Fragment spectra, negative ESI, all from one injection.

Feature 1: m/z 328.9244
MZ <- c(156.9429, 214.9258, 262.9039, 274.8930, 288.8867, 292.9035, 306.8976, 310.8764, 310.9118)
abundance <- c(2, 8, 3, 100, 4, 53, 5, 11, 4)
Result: Reads as inorganic or metal-containing ion. Retention time: 21.8 min. Collision energy 35.

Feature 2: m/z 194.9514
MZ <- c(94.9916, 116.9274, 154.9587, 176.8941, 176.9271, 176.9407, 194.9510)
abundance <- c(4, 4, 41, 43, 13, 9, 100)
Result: Reads as inorganic or metal-containing ion. Retention time: 21.8 min. Collision energy 35.

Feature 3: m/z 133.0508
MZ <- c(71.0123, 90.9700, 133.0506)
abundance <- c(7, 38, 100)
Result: Tentative composition C5H9O4-. This scan alone may not settle the call. Retention time: 21.8 min. Collision energy 35.

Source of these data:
Species: Mus musculus
Instrument: Thermo Q Exactive Orbitrap
Study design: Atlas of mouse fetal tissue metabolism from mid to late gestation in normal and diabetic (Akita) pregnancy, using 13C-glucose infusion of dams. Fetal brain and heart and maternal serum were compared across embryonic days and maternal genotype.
Sample: treatment: 13C-glucose infusion of dam for 3 hours; time: embryonic day 10; genotype: wild type dam; material: fetal brain; health: normal pregnancy (euglycemic)
Title: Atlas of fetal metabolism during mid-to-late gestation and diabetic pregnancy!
